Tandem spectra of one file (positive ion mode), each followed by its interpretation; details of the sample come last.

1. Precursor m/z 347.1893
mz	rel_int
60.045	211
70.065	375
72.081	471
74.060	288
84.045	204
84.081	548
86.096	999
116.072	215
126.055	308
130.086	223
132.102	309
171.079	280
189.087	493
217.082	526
C14H27N4O6+; most likely C14H26N4O6 as [M+H]+. No structure assigned. Confidence 0.88. Retention time: 1.0 min.

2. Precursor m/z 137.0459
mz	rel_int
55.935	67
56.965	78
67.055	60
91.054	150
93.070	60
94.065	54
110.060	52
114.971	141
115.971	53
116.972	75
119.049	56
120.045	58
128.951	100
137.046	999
C5H5N4O+; most likely C5H4N4O as [M+H]+. No structure assigned. Retention time: 1.0 min.

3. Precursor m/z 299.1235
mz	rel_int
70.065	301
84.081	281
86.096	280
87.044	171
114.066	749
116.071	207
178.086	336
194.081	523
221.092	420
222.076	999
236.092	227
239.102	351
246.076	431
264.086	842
Neutral losses: H2O + NH3 to 264.086, C2H4O2 to 239.102. Best ion formula, uncertain: C13H19N2O6+. Confidence 0.74. Retention time: 1.0 min.
Possible structures for C13H15NO6 [M+NH4]+ (probability): O=C(O)CCc1cc(O)c2n(c1=O)C(C(=O)O)CCC2, p=16%; something else, p=84%

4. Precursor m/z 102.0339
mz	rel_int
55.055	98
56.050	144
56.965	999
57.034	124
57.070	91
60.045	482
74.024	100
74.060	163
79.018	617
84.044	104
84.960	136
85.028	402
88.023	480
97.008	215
No formula scored well. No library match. Retention time: 0.9 min.

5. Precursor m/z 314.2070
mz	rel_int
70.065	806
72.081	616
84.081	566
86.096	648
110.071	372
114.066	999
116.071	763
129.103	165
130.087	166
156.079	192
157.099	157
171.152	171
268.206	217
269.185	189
Neutral losses: CH3NO to 269.185. Fragments with one fitting formula: 116.071 C5H10NO2+, 86.096 C5H12N+, 84.081 C5H10N+, 72.081 C4H10N+, 70.065 C4H8N+. Candidate ion formulas, none certain: C15H28N3O4+ 0.15. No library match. Retention time: 1.1 min.

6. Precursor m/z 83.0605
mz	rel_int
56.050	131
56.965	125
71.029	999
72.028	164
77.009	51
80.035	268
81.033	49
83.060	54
Neutral losses: HCN to 56.050. Best ion formula, uncertain: C4H7N2+. This spectrum alone may not be enough to confirm it. Some main peaks are unassigned, so the spectrum may be mixed. Retention time: 0.9 min.

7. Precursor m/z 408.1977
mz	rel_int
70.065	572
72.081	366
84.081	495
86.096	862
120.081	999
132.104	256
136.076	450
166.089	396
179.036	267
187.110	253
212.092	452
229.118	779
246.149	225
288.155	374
Best ion formula, uncertain: C16H30N3O9+. Confidence 0.52. Retention time: 1.0 min.

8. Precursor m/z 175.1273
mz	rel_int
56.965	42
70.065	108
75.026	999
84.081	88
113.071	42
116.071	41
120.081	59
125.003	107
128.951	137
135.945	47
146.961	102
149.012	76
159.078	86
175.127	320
Best ion formula, uncertain: C8H19N2S+. Confidence 0.72. Retention time: 1.1 min.

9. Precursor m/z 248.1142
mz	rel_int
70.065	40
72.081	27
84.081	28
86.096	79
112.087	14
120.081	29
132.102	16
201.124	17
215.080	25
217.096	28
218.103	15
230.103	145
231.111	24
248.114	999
Neutral losses: H2O to 230.103, CH2O to 218.103. Best ion formula, uncertain: C11H14N5O2+. A better scan would help confirm this. Confidence 0.73. Retention time: 1.0 min.

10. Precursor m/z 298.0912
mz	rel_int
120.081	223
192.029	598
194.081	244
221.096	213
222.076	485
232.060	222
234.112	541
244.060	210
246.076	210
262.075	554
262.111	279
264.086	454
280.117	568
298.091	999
Neutral losses: 3 H2O to 244.060. Fragments with one fitting formula: 120.081 C8H10N+. No formula scored well. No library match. Retention time: 0.9 min.

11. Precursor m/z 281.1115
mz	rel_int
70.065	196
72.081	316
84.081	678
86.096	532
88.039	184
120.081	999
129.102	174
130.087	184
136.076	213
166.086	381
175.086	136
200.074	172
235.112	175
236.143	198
Likely Asp-Phe, NC(CC(=O)O)C(=O)NC(Cc1ccccc1)C(=O)O or a close isomer (C13H16N2O5, [M+H]+). Class: Carboxylic acids and derivatives. Confidence 0.81. Retention time: 1.1 min.
Possible structures for C13H16N2O5 [M+H]+ (probability): Asp-Phe, NC(CC(=O)O)C(=O)NC(Cc1ccccc1)C(=O)O, p=81%; something else, p=19%

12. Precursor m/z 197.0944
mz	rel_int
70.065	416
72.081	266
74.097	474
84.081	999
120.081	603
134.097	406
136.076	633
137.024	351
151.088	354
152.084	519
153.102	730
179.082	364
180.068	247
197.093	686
Neutral losses: NH3 to 180.068, CH2O2 to 151.088. Main product ions: 153.102 C8H13N2O+, 136.076 C8H10NO+, 84.081 C5H10N+. C9H13N2O3+; most likely C9H12N2O3 as [M+H]+. No structure assigned. Confidence 0.70. Retention time: 1.0 min.

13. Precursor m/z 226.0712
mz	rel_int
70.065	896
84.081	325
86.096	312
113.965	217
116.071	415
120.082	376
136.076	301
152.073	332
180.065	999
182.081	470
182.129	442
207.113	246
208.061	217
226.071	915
Neutral losses: H2O to 208.061, CO2 to 182.081, CH2O2 to 180.065. C10H12NO5+; most likely C10H11NO5 as [M+H]+. No structure assigned. Retention time: 1.0 min.

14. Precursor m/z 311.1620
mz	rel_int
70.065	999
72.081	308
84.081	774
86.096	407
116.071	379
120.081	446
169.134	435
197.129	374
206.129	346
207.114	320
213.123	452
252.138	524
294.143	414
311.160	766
Best ion formula, uncertain: C15H23N2O5+. A better scan would help confirm this. Confidence 0.61. Retention time: 1.0 min.

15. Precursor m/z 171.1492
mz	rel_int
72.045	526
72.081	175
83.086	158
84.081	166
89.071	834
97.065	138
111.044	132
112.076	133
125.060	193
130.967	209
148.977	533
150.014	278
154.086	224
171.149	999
Neutral losses: C3H9N to 112.076. Tentatively 3-Cyclohexyl-1,1-dimethylurea, CN(C)C(=O)NC1CCCCC1 or a related isomer (C9H18N2O, [M+H]+). Confidence 0.59. Retention time: 1.0 min.
Possible structures for C9H18N2O [M+H]+ (probability): 3-Cyclohexyl-1,1-dimethylurea, CN(C)C(=O)NC1CCCCC1, p=40%; something else, p=60%

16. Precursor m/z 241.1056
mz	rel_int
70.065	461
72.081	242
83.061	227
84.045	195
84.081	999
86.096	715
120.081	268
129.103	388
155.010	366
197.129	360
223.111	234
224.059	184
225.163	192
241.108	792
Fragments with one fitting formula: 120.081 C8H10N+, 86.096 C5H12N+, 84.081 C5H10N+, 84.045 C4H6NO+, 83.061 C4H7N2+, 72.081 C4H10N+, 70.065 C4H8N+. No formula scored well. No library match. Retention time: 1.0 min.

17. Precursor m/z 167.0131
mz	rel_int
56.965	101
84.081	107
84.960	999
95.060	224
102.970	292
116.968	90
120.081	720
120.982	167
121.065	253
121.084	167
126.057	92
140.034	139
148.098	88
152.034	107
Reads as calcium adduct ion (CaC5H7N2O2+). A better scan would help confirm this. Confidence 0.84. Retention time: 1.2 min.

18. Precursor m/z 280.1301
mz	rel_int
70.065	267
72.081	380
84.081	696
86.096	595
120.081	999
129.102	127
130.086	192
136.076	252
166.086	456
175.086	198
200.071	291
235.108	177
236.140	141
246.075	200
Neutral losses: CO2 to 236.140, CH3NO to 235.108. Assigned ions: 120.081 C8H10N+, 86.096 C5H12N+, 84.081 C5H10N+. Tentatively asparaginyl-phenylalanine, NC(=O)CC(N)C(=O)NC(Cc1ccccc1)C(=O)O or a related isomer (C13H17N3O4, [M+H]+). Confidence 0.68. Retention time: 1.1 min.
Possible structures for C13H17N3O4 [M+H]+ (probability): asparaginyl-phenylalanine, NC(=O)CC(N)C(=O)NC(Cc1ccccc1)C(=O)O, p=68%; something else, p=32%

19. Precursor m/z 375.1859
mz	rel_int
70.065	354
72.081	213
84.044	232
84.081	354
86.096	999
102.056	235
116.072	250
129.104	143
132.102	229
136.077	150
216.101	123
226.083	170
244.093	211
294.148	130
Assigned ions: 86.096 C5H12N+, 84.081 C5H10N+, 70.065 C4H8N+. C15H27N4O7+; most likely C15H26N4O7 as [M+H]+. No structure assigned. Confidence 0.87. Retention time: 1.1 min.

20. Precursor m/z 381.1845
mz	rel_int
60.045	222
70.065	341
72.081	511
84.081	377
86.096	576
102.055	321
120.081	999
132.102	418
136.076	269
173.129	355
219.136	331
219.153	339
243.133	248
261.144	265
Fragment formulas: 120.081 C8H10N+, 86.096 C5H12N+, 72.081 C4H10N+. C15H29N2O9+; most likely C15H28N2O9 as [M+H]+. No structure assigned. Confidence 0.72. Retention time: 1.1 min.

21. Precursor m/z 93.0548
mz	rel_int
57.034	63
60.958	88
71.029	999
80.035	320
Composition C3H9O3+; not identified further. Some main peaks are unassigned, so the spectrum may be mixed. Retention time: 0.9 min.

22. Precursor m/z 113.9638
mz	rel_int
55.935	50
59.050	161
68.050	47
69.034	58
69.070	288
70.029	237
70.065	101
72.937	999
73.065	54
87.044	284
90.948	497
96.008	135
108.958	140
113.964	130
Reads as iron adduct ion (FeC2H4NO+). Confidence 0.97. Retention time: 1.0 min.

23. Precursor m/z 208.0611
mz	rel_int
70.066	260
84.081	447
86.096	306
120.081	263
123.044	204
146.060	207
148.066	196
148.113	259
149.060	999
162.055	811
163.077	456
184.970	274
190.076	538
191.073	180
Neutral losses: CH2O2 to 162.055. Best ion formula, uncertain: C10H10NO4+. Retention time: 1.1 min.

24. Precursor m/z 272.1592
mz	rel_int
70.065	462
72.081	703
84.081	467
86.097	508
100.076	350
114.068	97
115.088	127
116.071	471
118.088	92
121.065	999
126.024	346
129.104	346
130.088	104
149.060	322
C12H22N3O4+; most likely C12H21N3O4 as [M+H]+. No structure assigned. Confidence 0.71. Retention time: 1.2 min.
Possible structures for C12H21N3O4 [M+H]+ (probability): Gly-Val-Pro, CC(C)C(NC(=O)CN)C(=O)N1CCCC1C(=O)O, p=8%; CCC(C)C(NC(N)=O)C(=O)N1CCCC1C(=O)O (in silico), p=3%; something else, p=89%

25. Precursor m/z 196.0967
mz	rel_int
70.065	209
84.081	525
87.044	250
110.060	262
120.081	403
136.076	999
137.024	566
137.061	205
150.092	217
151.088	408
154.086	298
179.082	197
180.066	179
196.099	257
Neutral losses: C2H2O to 154.086, CH2O2 to 150.092, C3H9N to 137.024, C2H4O2 to 136.076. C10H14NO3+; most likely C10H13NO3 as [M+H]+. No structure assigned. A better scan would help confirm this. Confidence 0.79. Retention time: 1.1 min.
Possible structures for C10H13NO3 [M+H]+ (probability): N-Acetyldopamine, CC(=O)NCCc1ccc(O)c(O)c1, p=18%; 8a-hydroxy-4,7-dimethyl-2,3-dihydro-1,4-benzoxazin-6-one, CC1=CC2(O)OCCN(C)C2=CC1=O, p=5%; something else, p=77%

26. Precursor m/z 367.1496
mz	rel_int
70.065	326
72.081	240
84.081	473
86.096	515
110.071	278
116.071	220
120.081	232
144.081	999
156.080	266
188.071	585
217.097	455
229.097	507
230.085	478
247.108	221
Likely 1-beta-D-Glucopyranosyl-L-tryptophan, NC(Cc1cn(C2OC(CO)C(O)C(O)C2O)c2ccccc12)C(=O)O or a close isomer (C17H22N2O7, [M+H]+). Confidence 0.70. Retention time: 1.1 min.
Possible structures for C17H22N2O7 [M+H]+ (probability): 1-beta-D-Glucopyranosyl-L-tryptophan, NC(Cc1cn(C2OC(CO)C(O)C(O)C2O)c2ccccc12)C(=O)O, p=21%; Tryptophan 2-C-mannoside, NC(Cc1c(C2OC(CO)C(O)C(O)C2O)[nH]c2ccccc12)C(=O)O, p=7%; something else, p=72%

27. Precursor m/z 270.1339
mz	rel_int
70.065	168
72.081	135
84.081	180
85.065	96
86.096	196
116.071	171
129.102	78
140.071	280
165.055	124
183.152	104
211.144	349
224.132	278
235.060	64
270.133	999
C13H20NO5+; most likely C13H19NO5 as [M+H]+. No structure assigned. A better scan would help confirm this. Confidence 0.73. Retention time: 1.0 min.

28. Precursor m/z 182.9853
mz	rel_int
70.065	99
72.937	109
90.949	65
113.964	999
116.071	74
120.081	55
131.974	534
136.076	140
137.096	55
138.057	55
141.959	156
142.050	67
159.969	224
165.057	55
Likely inorganic or metal-containing ion. Confidence 0.80. Retention time: 1.0 min.

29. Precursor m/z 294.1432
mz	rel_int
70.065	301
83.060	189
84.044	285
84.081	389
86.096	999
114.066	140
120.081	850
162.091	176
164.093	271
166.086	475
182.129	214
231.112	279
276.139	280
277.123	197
Peaks explained: 166.086 C9H12NO2+, 120.081 C8H10N+, 86.096 C5H12N+, 84.081 C5H10N+, 84.044 C4H6NO+, 70.065 C4H8N+. Tentatively Gln-Phe, NC(=O)CCC(N)C(=O)NC(Cc1ccccc1)C(=O)O or a related isomer (C14H19N3O4, [M+H]+). Confidence 0.52. Retention time: 1.1 min.
Possible structures for C14H19N3O4 [M+H]+ (probability): Gln-Phe, NC(=O)CCC(N)C(=O)NC(Cc1ccccc1)C(=O)O, p=42%; Phe-Gln, NC(=O)CCC(NC(=O)C(N)Cc1ccccc1)C(=O)O, p=3%; something else, p=55%

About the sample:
Sample origin: Mus musculus
Mass spectrometer: Q-Exactive
Preparation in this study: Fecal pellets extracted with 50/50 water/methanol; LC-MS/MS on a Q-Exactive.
Setting: In chamber
Time: collection 1
Extract: 50/50 water/methanol
Medium: high-fat diet
Cage: 9
Dose: 4 weeks
Treatment: intermittent hypoxia (IHH)
Material: feces
Genotype: LDLR knockout
Latitude and longitude as deposited: 32.84 N, 117.26 W
Title: Mouse Fecal Metabolites
Tags: Mouse, Fecal, Feces
